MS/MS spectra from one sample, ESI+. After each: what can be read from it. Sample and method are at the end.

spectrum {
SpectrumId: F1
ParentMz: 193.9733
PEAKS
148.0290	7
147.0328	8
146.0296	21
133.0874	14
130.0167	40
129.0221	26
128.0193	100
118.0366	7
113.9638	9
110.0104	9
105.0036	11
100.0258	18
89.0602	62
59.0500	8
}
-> No formula scored well. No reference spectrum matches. Retention 1.2 min.

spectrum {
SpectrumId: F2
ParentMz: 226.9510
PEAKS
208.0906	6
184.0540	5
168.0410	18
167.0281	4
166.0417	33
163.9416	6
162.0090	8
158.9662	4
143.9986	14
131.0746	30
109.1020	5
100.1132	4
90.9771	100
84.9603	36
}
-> Likely inorganic or metal-containing ion. Confidence 0.80. Retention 1.2 min.

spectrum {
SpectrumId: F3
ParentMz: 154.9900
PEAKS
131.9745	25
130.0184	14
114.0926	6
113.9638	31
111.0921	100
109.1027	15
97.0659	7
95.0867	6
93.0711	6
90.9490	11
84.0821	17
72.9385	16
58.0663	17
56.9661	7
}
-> No formula scored well. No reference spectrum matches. Retention 1.2 min.

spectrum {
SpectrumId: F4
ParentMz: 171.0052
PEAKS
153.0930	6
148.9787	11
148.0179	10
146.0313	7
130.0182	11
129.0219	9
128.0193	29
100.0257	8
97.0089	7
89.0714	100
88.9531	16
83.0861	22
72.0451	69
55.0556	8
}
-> No formula scored well. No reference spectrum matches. Retention 1.3 min.

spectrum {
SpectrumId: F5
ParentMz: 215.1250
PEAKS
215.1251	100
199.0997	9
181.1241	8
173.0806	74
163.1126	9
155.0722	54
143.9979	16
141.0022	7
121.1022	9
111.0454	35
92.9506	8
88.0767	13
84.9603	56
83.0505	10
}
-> No formula scored well. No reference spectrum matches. Retention 1.3 min.

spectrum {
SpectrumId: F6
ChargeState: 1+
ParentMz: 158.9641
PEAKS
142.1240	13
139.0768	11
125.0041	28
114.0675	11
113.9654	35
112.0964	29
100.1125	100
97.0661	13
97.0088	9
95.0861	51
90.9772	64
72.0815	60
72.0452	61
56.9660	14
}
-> No formula scored well. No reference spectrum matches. Retention 1.1 min.

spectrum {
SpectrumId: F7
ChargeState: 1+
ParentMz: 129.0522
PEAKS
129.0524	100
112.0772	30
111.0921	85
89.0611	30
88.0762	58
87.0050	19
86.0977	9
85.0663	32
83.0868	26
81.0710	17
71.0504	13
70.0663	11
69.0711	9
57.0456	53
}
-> Neutral losses: C3H6 to 87.0050. By mass alone: 89.0611 C4H9O2+, 57.0456 C2H5N2+. Often a marker: 89.0611 (polyethylene glycol unit); isomers are possible. No formula scored well. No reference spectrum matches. Retention 1.1 min.

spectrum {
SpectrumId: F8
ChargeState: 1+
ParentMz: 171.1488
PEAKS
171.1491	100 precursor
153.0927	6
148.9787	6
148.0199	5
130.0182	6
129.0220	5
128.0196	12
109.1025	6 C8H13+ (CH6N2O lost)
97.0091	6
89.0715	69 C3H9N2O+ (C6H10 lost)
88.9532	16
83.0861	18 C6H11+ (C3H8N2O lost)
72.0451	55 C3H6NO+ (C6H13N lost)
55.0555	6 C4H7+
}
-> Ion C9H19N2O+, likely [M+H]+ of C9H18N2O; structure open. Confidence 0.89. Retention 1.2 min.
Candidates for C9H18N2O [M+H]+, with the chance of each: 3-Cyclohexyl-1,1-dimethylurea, CN(C)C(=O)NC1CCCCC1: 0.48; not listed: 0.52

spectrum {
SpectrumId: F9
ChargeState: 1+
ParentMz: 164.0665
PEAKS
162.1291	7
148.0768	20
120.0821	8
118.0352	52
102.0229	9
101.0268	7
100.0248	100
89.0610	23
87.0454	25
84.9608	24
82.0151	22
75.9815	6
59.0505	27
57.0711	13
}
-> No formula scored well. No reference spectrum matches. Retention 1.3 min.

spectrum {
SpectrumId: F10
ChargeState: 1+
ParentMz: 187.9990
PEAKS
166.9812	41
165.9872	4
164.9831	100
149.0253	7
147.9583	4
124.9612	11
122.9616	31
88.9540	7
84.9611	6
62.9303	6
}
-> Likely inorganic or metal-containing ion. Confidence 0.80. Retention 1.1 min.

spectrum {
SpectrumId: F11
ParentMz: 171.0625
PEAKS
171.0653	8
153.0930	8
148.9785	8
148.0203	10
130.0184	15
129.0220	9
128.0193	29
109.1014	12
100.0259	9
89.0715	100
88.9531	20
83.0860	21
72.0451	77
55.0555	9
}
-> Best ion formula, uncertain: C6H12NaO4+. The call may need more than this one scan. Some main peaks are unassigned, so the spectrum may be mixed. Retention 1.1 min.

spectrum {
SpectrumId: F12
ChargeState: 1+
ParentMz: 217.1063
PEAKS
217.1064	100 precursor
215.1262	15
199.0990	12 C10H15O4+ (H2O lost)
173.0815	75 C8H13O4+ (C2H4O lost)
155.0700	70 C8H11O3+ (C2H6O2 lost)
124.0006	7
111.0444	72 C6H7O2+
111.0382	14
103.9793	7
83.0502	18 C5H7O+
55.0554	13 C4H7+
}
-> Tentatively Lactone G (AA-DEG), O=C1CCCCC(=O)OCCOCCO1 or a related isomer (C10H16O5, [M+H]+). This scan alone may not settle the call. Confidence 0.54. Retention 1.3 min.
Candidates, with the chance of each: Lactone G (AA-DEG), O=C1CCCCC(=O)OCCOCCO1 as [M+H]+: 0.35; bis(2-hydroxyethyl) hexanedioate, O=C(CCCCC(=O)OCCO)OCCO as [M+H-H2O]+: 0.10; 6-[2-(2-hydroxyethoxy)ethoxy]-6-oxohexanoic acid, O=C(O)CCCCC(=O)OCCOCCO as [M+H-H2O]+: 0.03; not listed: 0.52

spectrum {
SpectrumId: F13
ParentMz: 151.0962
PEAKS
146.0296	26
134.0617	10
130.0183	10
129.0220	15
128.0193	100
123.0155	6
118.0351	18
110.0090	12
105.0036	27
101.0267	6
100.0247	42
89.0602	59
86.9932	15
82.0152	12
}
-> Composition C6H15O4+; not identified further. Some main peaks are unassigned, so the spectrum may be mixed. Retention 1.1 min.

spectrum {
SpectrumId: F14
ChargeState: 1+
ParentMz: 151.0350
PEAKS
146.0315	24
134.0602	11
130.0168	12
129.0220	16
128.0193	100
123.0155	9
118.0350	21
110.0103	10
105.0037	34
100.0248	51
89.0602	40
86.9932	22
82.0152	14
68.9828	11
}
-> Likely magnesium adduct ion: MgC5H7N2O2+. Confidence 0.79. Retention 1.2 min.

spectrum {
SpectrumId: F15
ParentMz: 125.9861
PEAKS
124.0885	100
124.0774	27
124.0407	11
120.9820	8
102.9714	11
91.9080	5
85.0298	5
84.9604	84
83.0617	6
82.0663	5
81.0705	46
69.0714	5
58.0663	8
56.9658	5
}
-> No formula scored well. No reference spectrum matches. Retention 1.2 min.

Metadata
Species named by the depositors: Law enforcement seizures, Powder
Material: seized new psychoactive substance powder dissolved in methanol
Extract: methanol
Data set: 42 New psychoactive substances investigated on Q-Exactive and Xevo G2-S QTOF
Tags: new psychoactive substances, NPS, data dependent acquisition, data independent acquisition
Accession: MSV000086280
